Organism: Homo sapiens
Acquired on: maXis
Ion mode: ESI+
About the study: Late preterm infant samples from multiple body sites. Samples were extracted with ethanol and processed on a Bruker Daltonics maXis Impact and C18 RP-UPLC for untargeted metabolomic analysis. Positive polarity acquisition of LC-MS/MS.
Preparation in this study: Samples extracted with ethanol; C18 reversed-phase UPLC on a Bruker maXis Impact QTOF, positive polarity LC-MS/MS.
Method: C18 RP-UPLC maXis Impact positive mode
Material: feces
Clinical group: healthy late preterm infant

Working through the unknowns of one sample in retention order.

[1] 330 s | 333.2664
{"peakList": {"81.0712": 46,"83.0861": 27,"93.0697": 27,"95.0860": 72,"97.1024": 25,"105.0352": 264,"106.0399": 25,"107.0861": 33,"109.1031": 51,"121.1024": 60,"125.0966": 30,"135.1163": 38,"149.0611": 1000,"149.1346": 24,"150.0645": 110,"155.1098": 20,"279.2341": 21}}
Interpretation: Ion C18H37O5+, likely [M+H]+ of C18H36O5; structure open.

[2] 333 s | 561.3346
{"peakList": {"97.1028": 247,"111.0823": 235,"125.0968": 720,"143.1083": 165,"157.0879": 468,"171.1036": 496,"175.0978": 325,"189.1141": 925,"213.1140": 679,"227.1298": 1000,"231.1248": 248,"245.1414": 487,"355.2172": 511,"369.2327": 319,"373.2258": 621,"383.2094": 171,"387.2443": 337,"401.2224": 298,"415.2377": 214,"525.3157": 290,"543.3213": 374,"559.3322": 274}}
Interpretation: Ion formula probably C28H49O11+.
Fragment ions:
  97.1028 C7H13+
  111.0823 C7H11O+
  125.0968 C8H13O+
  143.1083 C8H15O2+
  157.0879 C8H13O3+
  171.1036 C9H15O3+
  175.0978 C8H15O4+
  189.1141 C9H17O4+
  213.1140 C11H17O4+
  227.1298 C12H19O4+
  231.1248 C11H19O5+
  245.1414 C12H21O5+
  373.2258 C19H33O7+
  383.2094 C20H31O7+
  401.2224 C20H33O8+
  415.2377 C21H35O8+
  543.3213 C28H47O10+ loss of H2O

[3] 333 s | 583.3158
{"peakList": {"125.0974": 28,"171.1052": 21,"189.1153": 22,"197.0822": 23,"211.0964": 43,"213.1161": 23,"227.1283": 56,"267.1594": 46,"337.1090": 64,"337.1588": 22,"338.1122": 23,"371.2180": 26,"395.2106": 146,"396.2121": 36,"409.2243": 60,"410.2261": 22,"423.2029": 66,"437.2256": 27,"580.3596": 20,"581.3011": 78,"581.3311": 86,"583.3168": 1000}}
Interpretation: Ion C28H48NaO11+, likely [M+Na]+ of C28H48O11; structure open.
Fragment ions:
  125.0974 C8H13O+
  197.0822 C10H13O4+
  337.1090 C11H22NaO10+
  371.2180 C21H32NaO4+
  395.2106 C21H31O7+
  423.2029 C20H32NaO8+
  583.3168 C28H48NaO11+ (precursor)

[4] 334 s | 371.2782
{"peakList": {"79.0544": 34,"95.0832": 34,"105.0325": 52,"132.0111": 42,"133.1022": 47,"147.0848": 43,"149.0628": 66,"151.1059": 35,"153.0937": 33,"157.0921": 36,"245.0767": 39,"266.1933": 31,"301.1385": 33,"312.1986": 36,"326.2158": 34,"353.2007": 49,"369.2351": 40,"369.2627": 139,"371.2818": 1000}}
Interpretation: Ion formula probably C21H39O5+. A better scan would help confirm this.

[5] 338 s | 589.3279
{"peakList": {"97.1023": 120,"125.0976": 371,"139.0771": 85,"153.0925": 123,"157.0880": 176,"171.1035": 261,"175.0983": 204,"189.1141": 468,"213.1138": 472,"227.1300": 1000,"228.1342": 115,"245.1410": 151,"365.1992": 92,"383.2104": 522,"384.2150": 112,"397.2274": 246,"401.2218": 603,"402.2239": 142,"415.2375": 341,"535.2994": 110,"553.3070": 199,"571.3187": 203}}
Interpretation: Ion formula probably C29H49O12+. Another ion of the same compound would help confirm this.
Fragment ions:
  97.1023 C7H13+
  125.0976 C8H13O+
  139.0771 C8H11O2+
  153.0925 C9H13O2+
  157.0880 C8H13O3+
  171.1035 C9H15O3+
  175.0983 C8H15O4+
  189.1141 C9H17O4+
  213.1138 C11H17O4+
  227.1300 C12H19O4+
  245.1410 C12H21O5+
  365.1992 C20H29O6+
  383.2104 C20H31O7+
  397.2274 C21H33O7+
  401.2218 C20H33O8+
  415.2375 C21H35O8+
  553.3070 C29H45O10+ loss of 2 H2O
  571.3187 C29H47O11+ loss of H2O

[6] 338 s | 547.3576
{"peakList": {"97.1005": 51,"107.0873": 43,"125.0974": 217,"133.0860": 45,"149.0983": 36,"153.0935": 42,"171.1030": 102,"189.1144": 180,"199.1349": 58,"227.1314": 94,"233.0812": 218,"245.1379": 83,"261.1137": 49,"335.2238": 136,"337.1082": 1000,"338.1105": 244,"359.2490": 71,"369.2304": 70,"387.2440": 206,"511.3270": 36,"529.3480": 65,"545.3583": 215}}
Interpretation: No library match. Formula candidates: C34H47N2O4+, score 0.15. By mass alone: 97.1005 C7H13+.

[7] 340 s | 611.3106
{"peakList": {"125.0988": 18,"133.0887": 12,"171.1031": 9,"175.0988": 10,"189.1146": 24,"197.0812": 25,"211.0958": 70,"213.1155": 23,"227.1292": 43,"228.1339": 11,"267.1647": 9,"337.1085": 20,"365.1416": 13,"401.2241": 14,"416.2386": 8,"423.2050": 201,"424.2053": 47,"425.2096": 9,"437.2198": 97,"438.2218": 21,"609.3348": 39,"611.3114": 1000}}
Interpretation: Ion formula probably C29H48NaO12+.
Fragment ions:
  171.1031 C9H15O3+
  175.0988 C8H15O4+
  189.1146 C9H17O4+
  227.1292 C12H19O4+
  337.1085 C11H22NaO10+
  611.3114 C29H48NaO12+ (precursor)

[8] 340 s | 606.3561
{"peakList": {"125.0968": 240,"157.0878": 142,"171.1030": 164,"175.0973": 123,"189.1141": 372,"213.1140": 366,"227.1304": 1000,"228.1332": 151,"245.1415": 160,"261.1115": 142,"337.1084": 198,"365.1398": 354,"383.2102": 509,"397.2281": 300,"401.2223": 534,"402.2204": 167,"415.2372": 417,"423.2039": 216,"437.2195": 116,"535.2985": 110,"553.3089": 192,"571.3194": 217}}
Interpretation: Ion formula probably C29H52NO12+. A better scan would help confirm this.
Fragment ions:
  125.0968 C8H13O+
  157.0878 C8H13O3+
  171.1030 C9H15O3+
  175.0973 C8H15O4+
  189.1141 C9H17O4+
  213.1140 C11H17O4+
  227.1304 C12H19O4+
  261.1115 C15H17O4+
  383.2102 C20H31O7+
  401.2223 C20H33O8+
  415.2372 C21H35O8+
  571.3194 C29H47O11+ loss of H2O + NH3

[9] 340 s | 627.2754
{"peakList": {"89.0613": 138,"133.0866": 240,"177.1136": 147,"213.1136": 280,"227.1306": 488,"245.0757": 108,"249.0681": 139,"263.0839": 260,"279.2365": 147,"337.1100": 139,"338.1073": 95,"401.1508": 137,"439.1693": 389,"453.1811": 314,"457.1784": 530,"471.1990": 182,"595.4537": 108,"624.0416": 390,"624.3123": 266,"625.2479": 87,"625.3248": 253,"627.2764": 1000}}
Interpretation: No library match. No formula scored well. By mass alone: 89.0613 C4H9O2+.

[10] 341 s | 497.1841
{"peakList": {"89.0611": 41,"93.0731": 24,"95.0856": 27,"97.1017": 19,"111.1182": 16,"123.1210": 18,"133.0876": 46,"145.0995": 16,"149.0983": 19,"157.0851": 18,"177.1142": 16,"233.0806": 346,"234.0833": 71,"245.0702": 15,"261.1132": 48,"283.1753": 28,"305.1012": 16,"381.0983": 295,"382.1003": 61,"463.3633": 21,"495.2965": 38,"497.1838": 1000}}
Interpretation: Ion formula probably C25H30NaO9+. A better scan would help confirm this.
Fragment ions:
  89.0611 C4H9O2+
  95.0856 C7H11+
  97.1017 C7H13+
  111.1182 C8H15+
  133.0876 C6H13O3+
  149.0983 C10H13O+
  177.1142 C8H17O4+
  381.0983 C19H18NaO7+
  497.1838 C25H30NaO9+ (precursor)

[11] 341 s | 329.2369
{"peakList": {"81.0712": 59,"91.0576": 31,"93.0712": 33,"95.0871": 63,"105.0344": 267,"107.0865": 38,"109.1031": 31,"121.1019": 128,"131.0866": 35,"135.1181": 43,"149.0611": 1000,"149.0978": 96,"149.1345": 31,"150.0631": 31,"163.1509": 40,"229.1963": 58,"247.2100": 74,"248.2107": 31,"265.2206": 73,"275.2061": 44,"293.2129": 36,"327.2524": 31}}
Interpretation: Ion formula probably C18H33O5+. Another ion of the same compound would help confirm this.
Fragment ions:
  81.0712 C6H9+
  95.0871 C7H11+
  105.0344 C7H5O+
  121.1019 C9H13+
  135.1181 C10H15+
  149.0611 C9H9O2+
  149.0978 C10H13O+
  229.1963 C17H25+

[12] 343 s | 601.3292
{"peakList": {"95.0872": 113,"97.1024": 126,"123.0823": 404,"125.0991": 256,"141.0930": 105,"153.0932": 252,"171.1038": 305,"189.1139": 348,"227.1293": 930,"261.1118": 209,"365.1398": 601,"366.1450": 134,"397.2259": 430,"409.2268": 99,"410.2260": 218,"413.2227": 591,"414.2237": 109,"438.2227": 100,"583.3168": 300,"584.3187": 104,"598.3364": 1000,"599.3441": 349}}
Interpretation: Ion C30H49O12+, likely [M+H]+ of C30H48O12; structure open. A better scan would help confirm this.
Fragment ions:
  95.0872 C7H11+
  97.1024 C7H13+
  123.0823 C8H11O+
  141.0930 C8H13O2+
  153.0932 C9H13O2+
  171.1038 C9H15O3+
  189.1139 C9H17O4+
  227.1293 C12H19O4+
  261.1118 C15H17O4+
  397.2259 C21H33O7+
  409.2268 C22H33O7+
  413.2227 C21H33O8+
  583.3168 C30H47O11+ loss of H2O

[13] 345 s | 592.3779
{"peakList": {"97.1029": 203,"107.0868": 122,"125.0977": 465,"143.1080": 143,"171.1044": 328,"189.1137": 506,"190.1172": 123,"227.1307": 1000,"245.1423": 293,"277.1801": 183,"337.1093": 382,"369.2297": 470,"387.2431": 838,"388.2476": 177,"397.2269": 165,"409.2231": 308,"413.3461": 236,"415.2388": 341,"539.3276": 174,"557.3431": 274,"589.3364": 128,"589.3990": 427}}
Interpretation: Ion formula probably C29H54NO11+. A better scan would help confirm this.
Fragment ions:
  97.1029 C7H13+
  107.0868 C8H11+
  125.0977 C8H13O+
  143.1080 C8H15O2+
  189.1137 C9H17O4+
  277.1801 C17H25O3+
  369.2297 C20H33O6+
  387.2431 C20H35O7+
  413.3461 C28H45O2+
  539.3276 C29H47O9+ loss of 2 H2O + NH3

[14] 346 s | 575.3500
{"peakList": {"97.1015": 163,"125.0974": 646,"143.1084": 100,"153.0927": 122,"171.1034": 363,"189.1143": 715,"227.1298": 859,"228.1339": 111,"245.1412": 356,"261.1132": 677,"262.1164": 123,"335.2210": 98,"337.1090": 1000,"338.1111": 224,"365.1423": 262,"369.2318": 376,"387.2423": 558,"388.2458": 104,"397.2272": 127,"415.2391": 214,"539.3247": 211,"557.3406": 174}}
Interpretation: Ion formula probably C29H51O11+. A better scan would help confirm this.
Fragment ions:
  97.1015 C7H13+
  125.0974 C8H13O+
  143.1084 C8H15O2+
  153.0927 C9H13O2+
  171.1034 C9H15O3+
  189.1143 C9H17O4+
  227.1298 C12H19O4+
  245.1412 C12H21O5+
  261.1132 C15H17O4+
  335.2210 C20H31O4+
  365.1423 C15H25O10+
  369.2318 C20H33O6+
  387.2423 C20H35O7+
  397.2272 C21H33O7+
  539.3247 C29H47O9+ loss of 2 H2O

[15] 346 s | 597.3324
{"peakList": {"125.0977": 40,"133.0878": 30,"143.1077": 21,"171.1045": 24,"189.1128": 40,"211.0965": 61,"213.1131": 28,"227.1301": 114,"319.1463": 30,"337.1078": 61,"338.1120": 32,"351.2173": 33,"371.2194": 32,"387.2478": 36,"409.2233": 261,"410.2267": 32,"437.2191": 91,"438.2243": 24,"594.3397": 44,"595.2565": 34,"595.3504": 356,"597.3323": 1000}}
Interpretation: Ion formula C29H50NaO11+; adduct and structure open. Class: Glycerolipids. A better scan would help confirm this.
Fragment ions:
  125.0977 C8H13O+
  133.0878 C6H13O3+
  143.1077 C8H15O2+
  189.1128 C9H17O4+
  213.1131 C11H17O4+
  227.1301 C12H19O4+
  337.1078 C11H22NaO10+
  371.2194 C21H32NaO4+
  387.2478 C22H36NaO4+
  437.2191 C21H34NaO8+
  597.3323 C29H50NaO11+ (precursor)

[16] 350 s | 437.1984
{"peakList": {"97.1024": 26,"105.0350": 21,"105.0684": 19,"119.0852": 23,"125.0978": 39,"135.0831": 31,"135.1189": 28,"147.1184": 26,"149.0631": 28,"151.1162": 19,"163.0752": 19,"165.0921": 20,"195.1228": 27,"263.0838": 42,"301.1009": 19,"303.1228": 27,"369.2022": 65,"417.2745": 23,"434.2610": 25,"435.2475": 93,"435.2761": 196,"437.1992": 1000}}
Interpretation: Ion formula probably C24H30NaO6+. A better scan would help confirm this.

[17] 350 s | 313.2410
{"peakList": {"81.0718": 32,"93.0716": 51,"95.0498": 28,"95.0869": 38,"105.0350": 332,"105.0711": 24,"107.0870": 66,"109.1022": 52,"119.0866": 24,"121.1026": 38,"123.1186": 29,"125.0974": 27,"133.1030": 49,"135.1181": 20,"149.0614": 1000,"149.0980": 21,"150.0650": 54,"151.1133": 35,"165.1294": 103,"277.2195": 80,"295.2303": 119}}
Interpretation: Ion C18H33O4+, likely [M+H]+ of C18H32O4; structure open.
Fragment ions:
  93.0716 C7H9+
  105.0350 C7H5O+
  107.0870 C8H11+
  109.1022 C8H13+
  133.1030 C10H13+
  149.0614 C9H9O2+
  165.1294 C11H17O+
  277.2195 C18H29O2+ loss of 2 H2O
  295.2303 C18H31O3+ loss of H2O

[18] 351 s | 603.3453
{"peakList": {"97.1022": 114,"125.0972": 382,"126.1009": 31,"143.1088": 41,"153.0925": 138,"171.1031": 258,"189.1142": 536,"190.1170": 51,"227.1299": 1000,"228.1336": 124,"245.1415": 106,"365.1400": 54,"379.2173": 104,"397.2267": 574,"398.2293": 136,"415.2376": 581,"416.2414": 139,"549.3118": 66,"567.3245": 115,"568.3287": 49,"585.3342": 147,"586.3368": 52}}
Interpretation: Ion formula probably C30H51O12+.
Fragment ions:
  97.1022 C7H13+
  125.0972 C8H13O+
  143.1088 C8H15O2+
  153.0925 C9H13O2+
  171.1031 C9H15O3+
  189.1142 C9H17O4+
  227.1299 C12H19O4+
  245.1415 C12H21O5+
  397.2267 C21H33O7+
  415.2376 C21H35O8+
  549.3118 C30H45O9+ loss of 3 H2O
  567.3245 C30H47O10+ loss of 2 H2O
  585.3342 C30H49O11+ loss of H2O

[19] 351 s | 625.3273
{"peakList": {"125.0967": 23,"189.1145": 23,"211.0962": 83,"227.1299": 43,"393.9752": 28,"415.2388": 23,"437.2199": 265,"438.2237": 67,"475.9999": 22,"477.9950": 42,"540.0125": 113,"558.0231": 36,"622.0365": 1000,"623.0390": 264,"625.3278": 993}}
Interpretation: Ion formula probably C30H50NaO12+. A better scan would help confirm this. Some main peaks are unassigned, so the spectrum may be mixed.

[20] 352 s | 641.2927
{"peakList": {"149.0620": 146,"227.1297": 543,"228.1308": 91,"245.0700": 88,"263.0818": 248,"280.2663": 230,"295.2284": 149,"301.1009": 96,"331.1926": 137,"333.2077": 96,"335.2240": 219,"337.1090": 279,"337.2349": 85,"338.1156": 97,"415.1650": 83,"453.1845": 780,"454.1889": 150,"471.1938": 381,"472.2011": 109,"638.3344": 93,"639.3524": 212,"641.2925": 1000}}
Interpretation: Ion formula probably C30H50KO12+.
Fragment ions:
  149.0620 C9H9O2+
  227.1297 C12H19O4+
  263.0818 C16H16KO+
  295.2284 C18H31O3+
  333.2077 C20H29O4+
  335.2240 C20H31O4+
  337.2349 C20H33O4+
  415.1650 C19H27O10+
  453.1845 C21H34KO8+
  641.2925 C30H50KO12+ (precursor)

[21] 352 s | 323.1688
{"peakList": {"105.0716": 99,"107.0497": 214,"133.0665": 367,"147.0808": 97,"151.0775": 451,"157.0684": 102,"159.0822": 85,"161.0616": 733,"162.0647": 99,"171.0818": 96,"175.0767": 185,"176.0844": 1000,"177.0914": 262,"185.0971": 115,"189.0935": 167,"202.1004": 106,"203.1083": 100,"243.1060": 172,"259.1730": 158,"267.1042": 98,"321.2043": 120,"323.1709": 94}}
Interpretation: Ion formula probably C21H23O3+. A better scan would help confirm this.
Fragment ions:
  105.0716 C8H9+
  107.0497 C7H7O+
  133.0665 C9H9O+
  147.0808 C10H11O+
  151.0775 C9H11O2+
  159.0822 C11H11O+
  161.0616 C10H9O2+
  171.0818 C12H11O+
  175.0767 C11H11O2+
  177.0914 C11H13O2+
  185.0971 C13H13O+
  189.0935 C12H13O2+
  203.1083 C13H15O2+
  267.1042 C17H15O3+ loss of C4H8

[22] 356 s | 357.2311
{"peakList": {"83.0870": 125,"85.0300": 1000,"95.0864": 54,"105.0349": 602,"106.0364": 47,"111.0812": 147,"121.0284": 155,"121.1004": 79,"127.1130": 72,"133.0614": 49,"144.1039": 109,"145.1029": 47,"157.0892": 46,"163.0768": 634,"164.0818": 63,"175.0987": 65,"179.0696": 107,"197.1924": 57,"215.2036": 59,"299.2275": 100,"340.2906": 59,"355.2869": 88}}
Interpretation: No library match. No formula scored well. By mass alone: 144.1039 C7H14NO2+, 95.0864 C7H11+, 85.0300 C4H5O2+, 83.0870 C6H11+.
